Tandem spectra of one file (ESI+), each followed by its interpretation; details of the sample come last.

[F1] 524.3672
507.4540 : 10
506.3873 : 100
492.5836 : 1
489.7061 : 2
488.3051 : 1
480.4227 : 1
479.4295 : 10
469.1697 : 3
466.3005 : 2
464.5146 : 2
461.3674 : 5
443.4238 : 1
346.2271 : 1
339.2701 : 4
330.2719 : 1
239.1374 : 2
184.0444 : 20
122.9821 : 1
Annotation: Composition C26H55NO7P+; not identified further. Much of the strong signal is not assigned to this ion. Elutes at 1693 s.

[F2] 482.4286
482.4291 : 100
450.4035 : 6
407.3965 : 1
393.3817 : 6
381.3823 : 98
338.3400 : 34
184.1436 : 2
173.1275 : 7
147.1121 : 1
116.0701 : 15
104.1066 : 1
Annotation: Tentative composition C28H56N3O3+. Estimated probability 0.60. Elutes at 1632 s.

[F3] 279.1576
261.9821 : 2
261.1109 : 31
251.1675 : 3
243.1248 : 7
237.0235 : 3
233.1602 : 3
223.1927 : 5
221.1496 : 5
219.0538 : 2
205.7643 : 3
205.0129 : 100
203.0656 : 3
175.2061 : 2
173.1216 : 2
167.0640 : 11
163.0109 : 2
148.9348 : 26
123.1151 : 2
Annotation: Composition C16H23O4+; not identified further. This scan alone may not settle the call. Much of the strong signal is not assigned to this ion. Elutes at 1788 s.

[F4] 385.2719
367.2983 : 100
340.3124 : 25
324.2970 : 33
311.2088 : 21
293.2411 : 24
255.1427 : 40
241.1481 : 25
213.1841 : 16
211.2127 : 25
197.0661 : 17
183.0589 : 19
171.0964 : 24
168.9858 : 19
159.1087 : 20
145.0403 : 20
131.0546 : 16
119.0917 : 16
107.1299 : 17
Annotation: Composition C25H37O3+; not identified further. This scan alone may not settle the call. Much of the strong signal is not assigned to this ion. Elutes at 1721 s.

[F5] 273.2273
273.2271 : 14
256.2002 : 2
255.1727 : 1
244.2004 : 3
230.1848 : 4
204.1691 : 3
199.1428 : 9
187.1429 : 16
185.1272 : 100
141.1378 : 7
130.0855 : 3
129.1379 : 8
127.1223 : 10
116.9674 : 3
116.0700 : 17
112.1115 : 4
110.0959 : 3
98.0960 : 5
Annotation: Ion C13H29N4O2+, likely [M+H]+ of C13H28N4O2; structure open. Estimated probability 0.70. Elutes at 1811 s.

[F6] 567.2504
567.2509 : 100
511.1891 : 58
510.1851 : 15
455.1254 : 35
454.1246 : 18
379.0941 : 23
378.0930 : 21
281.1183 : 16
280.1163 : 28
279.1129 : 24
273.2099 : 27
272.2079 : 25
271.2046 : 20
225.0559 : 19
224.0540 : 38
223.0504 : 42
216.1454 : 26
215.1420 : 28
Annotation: Mass differences fit C4H8 to 511.1891. No formula scored well. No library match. Elutes at 1846 s.

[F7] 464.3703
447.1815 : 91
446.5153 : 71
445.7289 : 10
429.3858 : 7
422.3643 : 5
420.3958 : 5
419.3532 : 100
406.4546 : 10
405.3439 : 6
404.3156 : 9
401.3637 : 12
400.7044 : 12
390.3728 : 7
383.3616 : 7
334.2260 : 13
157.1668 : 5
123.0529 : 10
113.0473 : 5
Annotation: Tentative composition C28H50NO4+. Much of the strong signal is not assigned to this ion. Elutes at 1674 s.

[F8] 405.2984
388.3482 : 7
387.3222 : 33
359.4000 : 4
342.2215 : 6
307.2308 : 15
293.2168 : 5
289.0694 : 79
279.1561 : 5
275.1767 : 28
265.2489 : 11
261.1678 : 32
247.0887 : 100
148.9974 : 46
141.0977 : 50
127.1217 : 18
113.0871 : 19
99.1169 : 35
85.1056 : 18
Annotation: Small ions: 127.1217 C7H15N2+, 99.1169 C7H15+. No formula scored well. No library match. Elutes at 1819 s.

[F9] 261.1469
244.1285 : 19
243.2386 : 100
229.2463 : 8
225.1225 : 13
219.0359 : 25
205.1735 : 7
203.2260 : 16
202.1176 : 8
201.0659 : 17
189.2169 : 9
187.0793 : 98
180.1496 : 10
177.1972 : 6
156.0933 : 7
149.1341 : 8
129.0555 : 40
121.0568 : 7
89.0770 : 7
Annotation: Tentative composition C16H21O3+. This ion alone may not settle the call. Much of the strong signal is not assigned to this ion. Elutes at 1687 s.

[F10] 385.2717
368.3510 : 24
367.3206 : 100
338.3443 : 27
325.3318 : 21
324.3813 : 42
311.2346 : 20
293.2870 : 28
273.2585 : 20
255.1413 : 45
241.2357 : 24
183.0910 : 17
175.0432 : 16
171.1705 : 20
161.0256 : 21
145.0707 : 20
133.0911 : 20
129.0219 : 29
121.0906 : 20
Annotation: Composition C25H37O3+; not identified further. This scan alone may not settle the call. Much of the strong signal is not assigned to this ion. Elutes at 1787 s.

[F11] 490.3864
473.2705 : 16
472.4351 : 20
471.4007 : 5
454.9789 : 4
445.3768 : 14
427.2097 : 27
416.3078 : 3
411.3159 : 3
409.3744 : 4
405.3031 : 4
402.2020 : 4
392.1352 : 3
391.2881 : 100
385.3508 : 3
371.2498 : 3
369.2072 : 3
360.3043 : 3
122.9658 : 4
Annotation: Tentative composition C30H52NO4+. This scan alone may not settle the call. Elutes at 1667 s.

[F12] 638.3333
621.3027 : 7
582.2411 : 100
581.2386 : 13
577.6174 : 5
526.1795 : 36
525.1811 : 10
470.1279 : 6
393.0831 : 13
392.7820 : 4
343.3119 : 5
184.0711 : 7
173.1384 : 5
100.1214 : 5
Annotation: Tentative composition C33H54NO7P2+. This ion alone may not settle the call. Much of the strong signal is not assigned to this ion. Elutes at 1826 s.

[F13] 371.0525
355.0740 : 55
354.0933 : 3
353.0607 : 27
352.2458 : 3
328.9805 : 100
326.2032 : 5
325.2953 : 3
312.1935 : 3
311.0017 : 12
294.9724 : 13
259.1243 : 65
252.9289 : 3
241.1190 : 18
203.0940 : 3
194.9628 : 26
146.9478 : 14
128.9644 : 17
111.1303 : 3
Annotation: Likely metal adduct ion. This scan alone may not settle the call. Estimated probability 0.74. Elutes at 1798 s.

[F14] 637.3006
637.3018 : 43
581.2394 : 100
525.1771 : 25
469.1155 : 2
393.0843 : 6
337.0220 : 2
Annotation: Mass differences fit C4H8 to 581.2394. Tentative formulas, best first: C29H49O15+ (100% of fragment height). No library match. Elutes at 1850 s.

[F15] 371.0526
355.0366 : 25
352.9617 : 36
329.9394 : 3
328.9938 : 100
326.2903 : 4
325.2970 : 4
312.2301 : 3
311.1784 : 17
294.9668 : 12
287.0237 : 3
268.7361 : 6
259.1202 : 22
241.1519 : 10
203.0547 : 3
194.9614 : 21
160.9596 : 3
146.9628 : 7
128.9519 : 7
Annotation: Likely metal adduct ion. This scan alone may not settle the call. Estimated probability 0.76. Elutes at 1669 s.

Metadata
Sample origin: Mus musculus
MS platform: LTQ Orbitrap Velos Pro
Method: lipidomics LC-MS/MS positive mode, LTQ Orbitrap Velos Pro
Material: lung
Time: 4 days
Data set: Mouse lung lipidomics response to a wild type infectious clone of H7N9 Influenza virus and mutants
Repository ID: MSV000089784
